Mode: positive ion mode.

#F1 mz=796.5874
strong (>30%): 796.5920 [C45H83NO8P+ precursor] 656.5677 655.5670 [C43H75O4+] 184.0733 [C5H15NO4P+]
medium (5-30%): 794.5837 794.4929 793.5759 793.5048 792.5263 753.3020 657.5665 653.5461 313.2733 185.0771
What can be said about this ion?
Tentative composition C45H83NO8P+. Class: Glycerophospholipids. (p = 0.74). RT = 9.8 min

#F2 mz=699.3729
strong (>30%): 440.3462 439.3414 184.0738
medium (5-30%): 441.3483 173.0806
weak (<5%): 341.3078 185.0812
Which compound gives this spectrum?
Candidate ion formulas, none certain: C38H50F3N4O5+ (score 0.59, explains 78%). The first would be C38H49F3N4O5 as [M+H]+. Assuming C38H50F3N4O5+: peaks explained: 184.0738 C4H11FN3O4+, 173.0806 C8H13O4+. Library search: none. RT = 9.8 min

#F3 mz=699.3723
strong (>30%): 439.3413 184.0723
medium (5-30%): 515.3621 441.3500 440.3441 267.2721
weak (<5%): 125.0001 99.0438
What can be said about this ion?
Candidate ion formulas, none certain: C38H50F3N4O5+ (score 0.51, explains 78%); C41H49F2N4O4+ (score 0.49, explains 81%). The first would be C38H49F3N4O5 as [M+H]+. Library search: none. RT = 9.8 min

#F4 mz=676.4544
strong (>30%): 676.4533 [C35H67NO9P+ precursor] 184.0732 [C5H15NO4P+]
medium (5-30%): 185.0753
weak (<5%): 674.4096
Annotation?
Ion C35H67NO9P+, likely [M+H]+ of C35H66NO9P; structure open. Class: Glycerophospholipids. (p = 0.80). RT = 9.9 min

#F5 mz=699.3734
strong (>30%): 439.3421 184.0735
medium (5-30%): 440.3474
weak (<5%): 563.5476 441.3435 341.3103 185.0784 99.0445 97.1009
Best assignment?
Candidate ion formulas, none certain: C38H50F3N4O5+ (score 0.47, explains 82%). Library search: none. RT = 9.9 min

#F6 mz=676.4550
strong (>30%): 676.4576 [C35H67NO9P+ precursor] 184.0727 [C9H12O4+•]
medium (5-30%): 185.0773
weak (<5%): 674.4584
Which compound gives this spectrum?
Tentative composition C35H67NO9P+. Class: Glycerophospholipids. (p = 0.83). RT = 9.9 min

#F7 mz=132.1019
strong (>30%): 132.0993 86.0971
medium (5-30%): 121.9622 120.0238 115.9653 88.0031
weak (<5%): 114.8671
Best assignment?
Mass differences fit CH2O2 to 86.0971. Candidate ion formulas, none certain: C6H14NO2+ (score 0.49, explains 38%). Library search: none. RT = 9.9 min

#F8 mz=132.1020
strong (>30%): 132.1029 [C6H14NO2+ precursor] 86.0966 [C5H12N+]
medium (5-30%): 97.0045 89.0037 87.0982
weak (<5%): 111.0205 110.0095
Which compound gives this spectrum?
Tentatively Leucine, CC(C)CC(N)C(=O)O or a related isomer (C6H13NO2, [M+H]+). Class: Carboxylic acids and derivatives. (p = 0.54). RT = 10.0 min.
Ranked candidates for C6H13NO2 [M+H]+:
Leucine, CC(C)CC(N)C(=O)O: 0.54
Isoleucine, CCC(C)C(N)C(=O)O: 0.06
not listed: 0.40

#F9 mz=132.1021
strong (>30%): 132.1026 [C6H14NO2+ precursor] 111.0214 86.0969 [C5H12N+]
medium (5-30%): 121.9663 120.0130 97.0103 87.0987 84.0444 [C4H6NO+]
weak (<5%): 113.9427
What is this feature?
Tentatively Leucine, CC(C)CC(N)C(=O)O or a related isomer (C6H13NO2, [M+H]+). Class: Carboxylic acids and derivatives. This scan alone may not settle the call. (p = 0.67). RT = 10.0 min.
Ranked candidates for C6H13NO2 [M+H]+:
Leucine, CC(C)CC(N)C(=O)O: 0.67
Isoleucine, CCC(C)C(N)C(=O)O: 0.04
not listed: 0.29

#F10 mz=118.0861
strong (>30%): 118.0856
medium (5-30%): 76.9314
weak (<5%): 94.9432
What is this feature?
Tentative composition C5H12NO2+. This scan alone may not settle the call. RT = 10.0 min

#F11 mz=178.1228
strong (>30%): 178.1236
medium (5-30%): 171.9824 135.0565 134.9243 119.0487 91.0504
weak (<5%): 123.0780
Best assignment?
Tentative composition C11H16NO+. RT = 10.0 min

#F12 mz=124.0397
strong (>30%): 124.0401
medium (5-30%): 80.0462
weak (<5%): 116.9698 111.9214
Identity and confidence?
The ion is C6H6NO2+. This scan alone may not settle the call. RT = 10.1 min

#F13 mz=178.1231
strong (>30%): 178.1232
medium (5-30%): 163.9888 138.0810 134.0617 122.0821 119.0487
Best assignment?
The ion is C11H16NO+. This scan alone may not settle the call. RT = 10.1 min

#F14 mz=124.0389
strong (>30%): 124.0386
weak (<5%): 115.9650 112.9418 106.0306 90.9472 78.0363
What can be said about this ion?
Tentative composition C6H6NO2+. This scan alone may not settle the call. RT = 10.1 min

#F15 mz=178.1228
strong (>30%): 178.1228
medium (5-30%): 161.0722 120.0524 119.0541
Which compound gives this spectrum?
Tentative composition C11H16NO+. RT = 10.1 min

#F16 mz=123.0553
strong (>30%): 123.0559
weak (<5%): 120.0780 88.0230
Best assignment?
The ion is C6H7N2O+. This scan alone may not settle the call. RT = 10.2 min

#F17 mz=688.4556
strong (>30%): 688.4568 [C36H67NO9P+ precursor] 184.0735 [C5H15NO4P+]
medium (5-30%): 686.4727 685.4238 628.3232 549.4098 [C33H58O4P+] 505.3926 [C34H51NO2+•] 395.3161 [C24H43O4+] 175.1180 124.9999 [C2H6O4P+]
weak (<5%): 503.3705 239.1297 183.1030 [C10H15O3+] 137.1020
What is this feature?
Tentative composition C36H67NO9P+. Class: Glycerophospholipids. (p = 0.79). RT = 10.3 min

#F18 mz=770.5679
strong (>30%): 768.5558 629.5468 627.5381 [C41H71O4+] 184.0727 [C9H12O4+•]
medium (5-30%): 770.5679 [C43H81NO8P+ precursor] 630.5528 628.5403 342.3127 341.3064 [C21H41O3+] 310.3138 195.0015
weak (<5%): 767.5452 330.2740 123.1171 [C9H15+]
Best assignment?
The ion is C43H81NO8P+. Class: Glycerophospholipids. This scan alone may not settle the call. (p = 0.91). RT = 10.4 min

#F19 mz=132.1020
strong (>30%): 132.1011 [C6H14NO2+ precursor] 86.0958 [C5H12N+]
medium (5-30%): 111.0217 109.0181 84.9934 84.0798 83.9943 79.0000
weak (<5%): 107.1119 87.0996
Which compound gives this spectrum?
Tentatively Leucine, CC(C)CC(N)C(=O)O or a related isomer (C6H13NO2, [M+H]+). Class: Carboxylic acids and derivatives. This scan alone may not settle the call. (p = 0.59). RT = 10.5 min.
Ranked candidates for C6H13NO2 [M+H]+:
Leucine, CC(C)CC(N)C(=O)O: 0.59
Isoleucine, CCC(C)C(N)C(=O)O: 0.05
not listed: 0.36

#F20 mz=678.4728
strong (>30%): 678.4706 [C35H69NO9P+ precursor] 184.0736 [C5H15NO4P+]
weak (<5%): 185.0748 125.0016
What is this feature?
The ion is C35H69NO9P+. Class: Glycerophospholipids. This scan alone may not settle the call. (p = 0.92). RT = 10.5 min

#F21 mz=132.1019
strong (>30%): 132.1019 [C6H14NO2+ precursor] 86.0965 [C5H12N+]
medium (5-30%): 123.9674 115.9625 111.0166 96.0751
weak (<5%): 121.9653 86.0744
What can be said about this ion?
Tentatively Leucine, CC(C)CC(N)C(=O)O or a related isomer (C6H13NO2, [M+H]+). Class: Carboxylic acids and derivatives. This scan alone may not settle the call. (p = 0.59). RT = 10.5 min.
Ranked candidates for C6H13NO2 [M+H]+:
Leucine, CC(C)CC(N)C(=O)O: 0.59
Isoleucine, CCC(C)C(N)C(=O)O: 0.05
not listed: 0.36

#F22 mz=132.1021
strong (>30%): 132.1019 [C6H14NO2+ precursor] 86.0965 [C5H12N+]
medium (5-30%): 115.9643 112.0169 111.0211 100.0129 98.0066
weak (<5%): 121.9721 118.9676 90.0569 87.0932
Which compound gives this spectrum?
Ion C6H14NO2+, likely [M+H]+ of C6H13NO2; structure open. Class: Carboxylic acids and derivatives. This scan alone may not settle the call. (p = 0.93). RT = 10.5 min.
Ranked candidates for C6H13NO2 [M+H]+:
Leucine, CC(C)CC(N)C(=O)O: 0.45
Isoleucine, CCC(C)C(N)C(=O)O: 0.09
not listed: 0.46

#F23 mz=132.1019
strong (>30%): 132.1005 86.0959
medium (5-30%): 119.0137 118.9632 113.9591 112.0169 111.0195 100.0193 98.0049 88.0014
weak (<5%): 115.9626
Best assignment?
Mass differences fit CH2O2 to 86.0959. No confident formula. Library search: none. RT = 10.6 min

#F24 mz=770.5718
strong (>30%): 627.5305 184.0734 [C5H15NO4P+]
medium (5-30%): 770.5690 [C43H81NO8P+ precursor] 768.5602 767.5441 766.5407 630.5595 [C37H77NO4P+] 629.5482 628.5360 341.3037 185.0778
weak (<5%): 342.3081 195.0067
Which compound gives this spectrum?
Tentative composition C43H81NO8P+. The call may need more than this one scan. (p = 0.53). RT = 10.7 min

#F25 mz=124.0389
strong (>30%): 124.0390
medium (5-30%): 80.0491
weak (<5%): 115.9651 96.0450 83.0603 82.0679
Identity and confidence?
Tentative composition C6H6NO2+. RT = 10.7 min

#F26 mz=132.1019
strong (>30%): 132.1018 [C6H14NO2+ precursor] 86.0958 [C5H12N+]
medium (5-30%): 121.9681 120.0256 112.0184 111.0201 107.0126 97.9995 87.9979 87.1020
weak (<5%): 105.0682
What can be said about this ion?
Ion C6H14NO2+, likely [M+H]+ of C6H13NO2; structure open. Class: Carboxylic acids and derivatives. This scan alone may not settle the call. (p = 0.74). RT = 10.7 min.
Ranked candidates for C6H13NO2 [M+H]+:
Leucine, CC(C)CC(N)C(=O)O: 0.25
Isoleucine, CCC(C)C(N)C(=O)O: 0.03
not listed: 0.72

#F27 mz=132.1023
strong (>30%): 132.1017 [C6H14NO2+ precursor] 86.0970 [C5H12N+]
medium (5-30%): 121.9660 118.9637 112.0166 98.9994 98.0087 90.0042 89.0005 88.0008 87.1083 78.9980
weak (<5%): 124.9667
Which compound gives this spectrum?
Tentative composition C6H14NO2+. Class: Carboxylic acids and derivatives. (p = 0.70). RT = 10.8 min

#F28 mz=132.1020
strong (>30%): 132.1022 [C6H14NO2+ precursor] 86.0965 [C5H12N+]
medium (5-30%): 115.9624 111.0195 97.9952 97.0110 88.0051
weak (<5%): 121.9666 90.0584 87.0990
What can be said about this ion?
Ion C6H14NO2+, likely [M+H]+ of C6H13NO2; structure open. Class: Carboxylic acids and derivatives. This scan alone may not settle the call. (p = 0.93). RT = 10.8 min.
Ranked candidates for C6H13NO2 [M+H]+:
Leucine, CC(C)CC(N)C(=O)O: 0.39
Isoleucine, CCC(C)C(N)C(=O)O: 0.11
not listed: 0.50

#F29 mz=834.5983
strong (>30%): 834.5992 [C48H85NO8P+ precursor] 184.0739 [C5H15NO4P+]
medium (5-30%): 832.5670 831.5538 830.5569 776.5263 [C44H75NO8P+] 775.5264 653.5499 [C36H78O7P+] 652.5343 651.5350 185.0762 146.9824
weak (<5%): 629.5529 [C41H73O4+] 124.9992 [C2H6O4P+]
Identity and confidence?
Ion C48H85NO8P+, likely [M+H]+ of C48H84NO8P; structure open. Class: Glycerophospholipids. This scan alone may not settle the call. (p = 0.87). RT = 10.9 min

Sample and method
Sample origin: Mus musculus
Acquired on: Bruker impact HD (Q-TOF)
Study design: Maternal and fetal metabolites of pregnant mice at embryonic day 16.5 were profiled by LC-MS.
Time: embryonic day 16.5
Dataset: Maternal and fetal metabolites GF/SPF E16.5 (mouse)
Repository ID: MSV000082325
